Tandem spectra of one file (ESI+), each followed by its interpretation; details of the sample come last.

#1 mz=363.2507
[363.251,100.0] C20H36NaO4+ (precursor), [62.982,14.3], [147.080,7.5] C10H11O+, [107.085,4.9] C8H11+, [133.101,4.8] C10H13+, [197.133,4.8] C15H17+ (loss of C5H19NaO4), [90.977,4.7], [345.180,4.5]
[79.054,4.2] C6H7+, [95.086,4.0] C7H11+, [81.070,4.0] C6H9+, [157.101,3.8] C12H13+, [169.101,3.8] C13H13+ (loss of C7H23NaO4), [135.117,3.6] C10H15+, [145.101,3.6] C11H13+, [119.086,3.4] C9H11+
[135.081,3.0] C9H11O+, [83.049,3.0] C5H7O+, [143.086,2.9] C11H11+, [155.086,2.9] C12H11+, [158.964,2.8], [221.134,2.8]
Which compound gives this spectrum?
Best ion formula, uncertain: C20H36NaO4+. A better scan would help confirm this. Estimated probability 0.74. RT = 6.3 min

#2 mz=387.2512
[387.251,100.0] C22H36NaO4+ (precursor), [197.081,25.5] C10H13O4+ (loss of C12H23Na), [95.086,10.6] C7H11+, [303.158,10.6], [133.101,9.4] C10H13+, [109.065,8.9] C7H9O+, [145.101,8.6] C11H13+, [81.070,8.5] C6H9+
[119.085,7.9] C9H11+, [235.097,7.7], [109.101,7.4] C8H13+, [105.070,7.0] C8H9+, [259.130,5.9] C14H20NaO3+ (loss of C8H16O), [159.117,5.9] C12H15+, [111.080,5.5] C7H11O+, [184.073,5.3] C9H12O4+•
[85.029,5.1] C4H5O2+, [224.173,4.7], [238.818,4.2], [187.149,4.2] C14H19+, [287.287,4.1], [173.060,4.0] C11H9O2+
What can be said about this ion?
Best ion formula, uncertain: C22H36NaO4+. Estimated probability 0.66. RT = 6.3 min

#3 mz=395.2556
[155.010,100.0] C3H8O5P+, [98.984,55.4] H4O4P+, [97.101,17.3] C7H13+, [69.070,15.2] C5H9+, [83.086,13.9] C6H11+, [111.117,8.0] C8H15+, [57.070,7.3] C4H9+, [55.055,6.8] C4H7+
[71.086,5.9] C5H11+, [57.034,5.1] C3H5O+, [81.070,4.1] C6H9+, [95.085,3.5], [137.000,3.3], [85.101,2.9], [109.101,2.5], [395.256,2.2] C19H40O6P+ (precursor)
[121.101,2.2], [97.065,2.0]
What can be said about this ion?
Tentatively the lipid LPA O-16:1 (C19H39O6P, [M+H]+). Estimated probability 0.55. RT = 6.3 min

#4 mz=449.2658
[155.010,100.0], [137.000,66.0], [313.273,59.9], [449.272,49.2], [98.984,30.4], [57.070,30.2] C4H9+, [95.086,27.0] C7H11+, [71.086,21.9] C5H11+
[57.034,19.8] C3H5O+, [109.101,15.2] C8H13+, [81.070,13.4] C6H9+, [85.101,13.1] C6H13+, [211.036,11.7] C11H8NaO3+, [83.086,11.4] C6H11+, [69.070,9.8] C5H9+, [193.026,8.7] C11H6NaO2+
[67.055,8.0] C5H7+, [163.148,6.6] C12H19+, [97.101,6.0] C7H13+, [123.117,5.0] C9H15+, [133.100,4.9] C10H13+, [234.897,4.5]
Best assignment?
Best ion formula, uncertain: C27H38NaO4+. Another ion of the same compound would help confirm this. Estimated probability 0.60. RT = 6.3 min

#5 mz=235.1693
[235.169,100.0] C15H23O2+ (precursor), [179.107,26.6] C11H15O2+ from *c1cc(C=O)cc(C(C)(C)C)c1O, [57.070,21.4] C4H9+ from *C(C)(C)C, [220.125,1.7], [123.044,1.2] C7H7O2+ (loss of C8H16), [119.086,1.2] C9H11+ (loss of C6H12O2), [133.101,1.0], [121.101,0.6]
[95.085,0.6], [105.070,0.6], [81.070,0.6]
What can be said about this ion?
[M+H]+ of C15H22O2, probably 3,5-Ditert-butyl-4-hydroxybenzaldehyde, CC(C)(C)c1cc(C=O)cc(C(C)(C)C)c1O. Estimated probability 0.88. RT = 6.3 min.
Ranked candidates for C15H22O2 [M+H]+: 0.88 3,5-Ditert-butyl-4-hydroxybenzaldehyde, CC(C)(C)c1cc(C=O)cc(C(C)(C)C)c1O; 0.06 3,5-Di-tert-butylsalicylaldehyde, CC(C)(C)c1cc(C=O)c(O)c(C(C)(C)C)c1; 0.06 other

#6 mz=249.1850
[249.185,100.0] C16H25O2+ (precursor), [193.122,72.9] C12H17O2+ from *c1cc(C(C)=O)cc(C(C)(C)C)c1O, [57.070,17.8] C4H9+ from *C(C)(C)C, [137.060,10.4] C8H9O2+ (loss of C8H16), [234.140,4.1], [85.065,2.1]
Which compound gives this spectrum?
[M+H]+ of C16H24O2, probably 3',5'-Bis(tert-butyl)-4'-hydroxyacetophenone, CC(=O)c1cc(C(C)(C)C)c(O)c(C(C)(C)C)c1. Estimated probability 0.76. RT = 6.4 min.
Ranked candidates for C16H24O2 [M+H]+: 0.76 3',5'-Bis(tert-butyl)-4'-hydroxyacetophenone, CC(=O)c1cc(C(C)(C)C)c(O)c(C(C)(C)C)c1; 0.03 1-(3,5-ditert-butyl-2-hydroxyphenyl)ethanone, CC(=O)c1cc(C(C)(C)C)cc(C(C)(C)C)c1O; 0.03 7-tert-butyl-2,2,8-trimethyl-3,4-dihydrochromen-6-ol, Cc1c2c(cc(O)c1C(C)(C)C)CCC(C)(C)O2; 0.18 other

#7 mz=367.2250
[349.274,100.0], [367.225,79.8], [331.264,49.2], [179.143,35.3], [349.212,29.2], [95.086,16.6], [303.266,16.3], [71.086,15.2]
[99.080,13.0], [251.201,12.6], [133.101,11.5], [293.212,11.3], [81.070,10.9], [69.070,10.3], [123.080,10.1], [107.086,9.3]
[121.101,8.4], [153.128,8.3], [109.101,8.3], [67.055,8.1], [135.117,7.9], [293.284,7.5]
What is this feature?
Small ions: 153.128 C10H17O+, 135.117 C10H15+, 133.101 C10H13+, 123.080 C8H11O+, 121.101 C9H13+, 109.101 C8H13+, 107.086 C8H11+, 99.080 C6H11O+, 95.086 C7H11+, 81.070 C6H9+, 71.086 C5H11+, 69.070 C5H9+, 67.055 C5H7+. RT = 6.4 min

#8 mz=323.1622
[323.163,100.0] C19H24NaO3+ (precursor), [221.154,53.9] C14H21O2+ (loss of C5H3NaO), [152.115,7.3], [151.112,6.2] C10H15O+ (loss of C9H9NaO2), [95.086,5.4] C7H11+, [133.101,5.2] C10H13+ (loss of C9H11NaO3), [105.070,5.1] C8H9+, [249.165,4.9] C19H21+ (loss of H3NaO3)
[149.096,4.9] C10H13O+ (loss of C9H11NaO2), [95.049,4.7] C6H7O+, [157.101,4.7] C12H13+ (loss of C7H11NaO3), [93.070,4.1] C7H9+, [180.147,3.9], [107.086,3.5] C8H11+, [267.187,3.4], [121.101,3.3] C9H13+
[263.181,3.3], [143.086,3.2] C11H11+ (loss of C8H13NaO3), [221.133,3.2] C17H17+ (loss of C2H7NaO3), [123.080,3.2] C8H11O+, [153.118,3.1], [81.070,3.0] C6H9+
Annotation?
Best ion formula, uncertain: C19H24NaO3+. Another ion of the same compound would help confirm this. Estimated probability 0.89. RT = 6.4 min

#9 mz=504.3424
[104.107,100.0] C5H14NO+, [445.269,65.0] C21H43NaO6P+ (loss of C3H9N), [86.097,24.8] C5H12N+, [504.343,12.2] C24H52NNaO6P+ (precursor), [146.982,7.6] C2H5NaO4P+
Best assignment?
Tentatively the lipid LPC O-16:0 (C24H52NO6P, [M+Na]+). Estimated probability 0.64. RT = 6.4 min

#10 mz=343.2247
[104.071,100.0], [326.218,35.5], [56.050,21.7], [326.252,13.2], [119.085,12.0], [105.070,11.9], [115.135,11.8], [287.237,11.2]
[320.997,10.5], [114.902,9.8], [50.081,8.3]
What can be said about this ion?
Ion formula C20H32NaO3+; adduct and structure open. A better scan would help confirm this. Some main peaks are unassigned, so the spectrum may be mixed. RT = 6.5 min

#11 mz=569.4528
[146.118,100.0] C7H16NO2+, [100.112,65.6] C6H14N+, [128.107,16.0] C7H14NO+, [95.086,9.4] C7H11+, [174.112,9.3] C8H16NO3+, [135.117,7.0] C10H15+, [69.070,7.0] C5H9+, [81.070,6.5] C6H9+
[97.102,4.9] C7H13+, [83.086,4.5] C6H11+, [156.102,3.9], [109.101,2.6], [57.070,2.4], [107.085,2.4], [569.454,2.2] C32H61N2O6+ (precursor), [72.045,2.1]
[55.055,2.1], [121.101,2.1], [93.070,2.1]
Identity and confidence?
Best ion formula, uncertain: C32H61N2O6+. Estimated probability 0.76. RT = 6.5 min

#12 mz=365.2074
[365.209,100.0] C22H30NaO3+ (precursor), [203.107,38.0] C13H15O2+ (loss of C9H15NaO), [62.982,4.3], [171.116,3.7] C13H15+ (loss of C9H15NaO3), [243.099,3.5] C13H16NaO3+ (loss of C9H14), [347.258,3.5], [347.199,3.3] C22H28NaO2+ (loss of H2O), [105.070,3.2] C8H9+
[81.070,3.2] C6H9+, [109.101,3.1] C8H13+, [133.101,3.1] C10H13+, [145.101,2.9] C11H13+, [95.086,2.8] C7H11+, [119.086,2.7] C9H11+, [93.070,2.6] C7H9+, [213.085,2.6]
[211.148,2.2] C16H19+ (loss of C6H11NaO3), [95.049,2.2] C6H7O+, [147.080,2.2] C10H11O+, [121.101,2.1] C9H13+, [107.086,2.0] C8H11+, [157.101,1.8] C12H13+
Best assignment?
Best ion formula, uncertain: C22H30NaO3+. Another ion of the same compound would help confirm this. Estimated probability 0.63. RT = 6.6 min

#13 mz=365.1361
[365.136,100.0] C20H22NaO5+ (precursor), [203.107,25.6] C13H15O2+ (loss of C7H7NaO3), [347.258,10.0], [62.982,5.1], [347.198,3.8], [133.101,2.4] C10H13+, [243.099,2.1] C13H16NaO3+ (loss of C7H6O2), [95.086,2.0] C7H11+
[173.055,1.9], [171.116,1.8] C13H15+ (loss of C7H7NaO5), [172.047,1.5], [119.086,1.4] C9H11+, [147.117,1.3] C11H15+, [93.070,1.3] C7H9+, [145.101,1.2] C11H13+, [319.260,1.1]
[157.101,1.1] C12H13+, [209.131,1.0], [135.080,1.0], [81.070,1.0], [107.085,1.0], [105.070,0.9]
Which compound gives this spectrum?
Tentatively Di(propylene glycol) dibenzoate, CC(COCC(C)OC(=O)c1ccccc1)OC(=O)c1ccccc1 or a related isomer (C20H22O5, [M+Na]+). Another ion of the same compound would help confirm this. Estimated probability 0.67. RT = 6.6 min

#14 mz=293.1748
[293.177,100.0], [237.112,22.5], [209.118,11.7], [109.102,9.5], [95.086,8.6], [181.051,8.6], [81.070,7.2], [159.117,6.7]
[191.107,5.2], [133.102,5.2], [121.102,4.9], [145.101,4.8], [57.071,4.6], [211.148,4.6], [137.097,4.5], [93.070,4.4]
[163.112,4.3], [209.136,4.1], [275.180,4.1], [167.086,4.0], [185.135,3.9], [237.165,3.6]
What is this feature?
Neutral losses: C4H8 to 237.112. Small ions: 163.112 C11H15O+, 145.101 C11H13+, 137.097 C9H13O+, 133.102 C10H13+, 109.102 C8H13+, 95.086 C7H11+, 93.070 C7H9+, 81.070 C6H9+. RT = 6.6 min

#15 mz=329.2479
[329.247,100.0] C22H33O2+ (precursor), [117.070,28.2] C9H9+, [131.085,25.1] C10H11+ (loss of C12H22O2), [145.101,18.3] C11H13+ (loss of C11H20O2), [91.054,17.0] C7H7+, [93.070,16.9] C7H9+, [119.086,15.3] C9H11+, [105.070,15.2] C8H9+
[81.070,14.4] C6H9+, [95.086,13.4] C7H11+, [143.086,12.6] C11H11+ (loss of C11H22O2), [311.237,11.7] C22H31O+ (loss of H2O), [107.085,11.6] C8H11+, [157.101,11.5] C12H13+ (loss of C10H20O2), [159.117,11.2] C12H15+ (loss of C10H18O2), [133.101,10.5] C10H13+ (loss of C12H20O2)
[129.070,10.0] C10H9+, [67.055,9.9] C5H7+, [171.117,9.6] C13H15+ (loss of C9H18O2), [121.101,9.4] C9H13+, [69.070,9.1] C5H9+, [269.226,8.6] C20H29+ (loss of C2H4O2)
Identity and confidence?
Probably FA 22:5;O, C22H34O3, as [M+H-H2O]+. Estimated probability 0.82. RT = 6.6 min

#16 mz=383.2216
[283.242,100.0] C21H31+ (loss of C3O4), [185.096,76.9] C13H13O+ (loss of C11H18O3), [109.101,76.1] C8H13+, [95.086,75.4] C7H11+, [107.085,70.5] C8H11+, [121.101,69.4] C9H13+, [365.320,64.7], [149.132,62.0] C11H17+
[81.070,61.2] C6H9+, [147.117,58.8] C11H15+, [133.101,57.5] C10H13+, [119.086,45.5] C9H11+, [201.163,45.1] C15H21+ (loss of C9H10O4), [161.132,43.7] C12H17+, [145.102,42.6] C11H13+, [159.117,42.0] C12H15+
[163.076,41.0] C10H11O2+, [105.070,39.0] C8H9+, [215.180,38.5] C16H23+ (loss of C8H8O4), [187.148,34.6] C14H19+ (loss of C10H12O4), [173.133,34.4] C13H17+, [135.117,33.1] C10H15+
Which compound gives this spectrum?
Best ion formula, uncertain: C24H31O4+. Another ion of the same compound would help confirm this. Estimated probability 0.85. RT = 6.7 min

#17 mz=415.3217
[315.232,100.0] C21H31O2+ (loss of C6H12O), [415.321,96.5] C27H43O3+ (precursor), [127.112,36.4] C8H15O+, [289.216,23.0] C19H29O2+ (loss of C8H14O), [119.086,9.5] C9H11+, [297.222,7.7] C21H29O+ (loss of C6H14O2), [109.101,6.7] C8H13+, [85.065,6.1] C5H9O+
[107.086,5.0] C8H11+, [95.086,4.6] C7H11+, [71.049,4.5] C4H7O+, [161.132,4.4] C12H17+, [203.143,4.3] C14H19O+, [135.080,4.0] C9H11O+, [159.117,4.0], [81.070,3.9]
[173.133,3.8], [279.210,3.8], [121.101,3.7], [145.101,3.6], [397.309,3.6], [253.195,3.4]
What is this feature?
Ion C27H43O3+, likely [M+H]+ of C27H42O3; structure open. Likely class: Steroids and steroid derivatives. Estimated probability 0.88. RT = 6.8 min.
Ranked candidates for C27H42O3 [M+H]+: 0.12 CC(C)CC(=O)CC(C)C1CCC2C3=CC(=O)C4CC(O)CCC4(C)C3CCC21C; 0.88 other

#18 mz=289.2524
[289.253,100.0] C20H33O+ (precursor), [90.977,86.7], [173.133,64.0] C13H17+ (loss of C7H16O), [121.101,32.9] C9H13+ (loss of C11H20O), [257.190,31.5], [159.117,27.9] C12H15+ (loss of C8H18O), [95.085,21.7] C7H11+ (loss of C13H22O), [133.101,20.4] C10H13+ (loss of C10H20O)
[107.085,19.5] C8H11+ (loss of C12H22O), [119.085,19.1] C9H11+ (loss of C11H22O), [201.127,19.0], [99.080,18.5] C6H11O+ (loss of C14H22), [69.070,17.5] C5H9+, [145.101,17.2] C11H13+ (loss of C9H20O), [220.935,16.3], [183.118,16.2]
[81.070,15.9] C6H9+, [157.101,15.6] C12H13+ (loss of C8H20O), [197.132,14.5], [93.070,13.9] C7H9+ (loss of C13H24O), [105.070,13.8] C8H9+ (loss of C12H24O), [213.163,13.7]
Which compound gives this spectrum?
Ion formula C20H33O+; adduct and structure open. Estimated probability 0.92. RT = 6.8 min

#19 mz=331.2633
[331.263,100.0] C22H35O2+ (precursor), [105.070,47.8] C8H9+, [119.086,41.5] C9H11+, [91.054,35.2] C7H7+, [131.086,34.1] C10H11+, [133.101,30.7] C10H13+ (loss of C12H22O2), [81.070,23.7] C6H9+, [95.086,21.2] C7H11+
[145.101,20.1] C11H13+ (loss of C11H22O2), [67.055,19.8] C5H7+, [93.070,15.8] C7H9+, [69.070,13.2] C5H9+, [203.180,12.8] C15H23+ (loss of C7H12O2), [107.086,12.7] C8H11+, [83.086,12.4] C6H11+, [175.148,12.1] C13H19+ (loss of C9H16O2)
[147.117,11.9] C11H15+ (loss of C11H20O2), [215.180,11.7] C16H23+ (loss of C6H12O2), [79.054,11.3] C6H7+, [117.070,10.9] C9H9+, [161.133,10.2] C12H17+ (loss of C10H18O2), [121.101,9.7] C9H13+
Identity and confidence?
Ion C22H35O2+, likely [M+H]+ of C22H34O2; structure open. Likely class: Fatty Acyls. Estimated probability 0.81. RT = 6.8 min

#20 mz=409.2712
[155.010,100.0] C3H8O5P+, [98.984,50.2] H4O4P+, [97.101,12.4] C7H13+, [69.070,11.9] C5H9+, [83.086,11.7] C6H11+, [57.070,6.0] C4H9+, [111.117,5.6] C8H15+, [57.034,5.2] C3H5O+
[55.055,5.0] C4H7+, [71.086,4.4] C5H11+, [104.071,3.2], [137.000,2.9], [122.081,2.5], [85.101,2.4]
Annotation?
Ion C20H42O6P+, likely [M+H]+ of C20H41O6P; structure open. Estimated probability 0.86. RT = 6.8 min

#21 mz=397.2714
[75.044,100.0] C3H7O2+, [98.984,61.2] H4O4P+, [71.086,48.6] C5H11+, [57.070,45.7] C4H9+, [85.101,34.5] C6H13+, [57.034,21.0] C3H5O+, [173.021,9.1] C3H10O6P+, [155.010,7.0] C3H8O5P+
[119.085,6.3] C9H11+, [97.101,5.1] C7H13+, [299.294,4.3] C19H39O2+ (loss of H3PO4), [69.070,4.3] C5H9+, [83.086,4.3] C6H11+, [111.117,3.6], [99.117,2.3], [135.080,2.2]
[95.085,2.2], [379.222,2.1], [59.050,2.0]
What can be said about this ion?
Tentatively the lipid LPA O-16:0 (C19H41O6P, [M+H]+). Estimated probability 0.53. RT = 6.9 min

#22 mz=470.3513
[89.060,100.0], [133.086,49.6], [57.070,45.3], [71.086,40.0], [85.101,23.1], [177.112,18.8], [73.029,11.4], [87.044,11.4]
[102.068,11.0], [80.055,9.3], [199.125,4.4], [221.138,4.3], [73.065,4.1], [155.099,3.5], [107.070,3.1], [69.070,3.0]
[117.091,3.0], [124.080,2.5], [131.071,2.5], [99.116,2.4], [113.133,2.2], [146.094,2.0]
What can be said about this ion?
Small ions: 133.086 C6H13O3+, 89.060 C4H9O2+, 87.044 C4H7O2+, 85.101 C6H13+, 73.029 C3H5O2+, 71.086 C5H11+, 57.070 C4H9+. Possible markers: 133.086 (polyethylene glycol unit), 89.060 (polyethylene glycol unit). RT = 6.9 min

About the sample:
Source given for the study: environmental samples
MS platform: Q Exactive
Study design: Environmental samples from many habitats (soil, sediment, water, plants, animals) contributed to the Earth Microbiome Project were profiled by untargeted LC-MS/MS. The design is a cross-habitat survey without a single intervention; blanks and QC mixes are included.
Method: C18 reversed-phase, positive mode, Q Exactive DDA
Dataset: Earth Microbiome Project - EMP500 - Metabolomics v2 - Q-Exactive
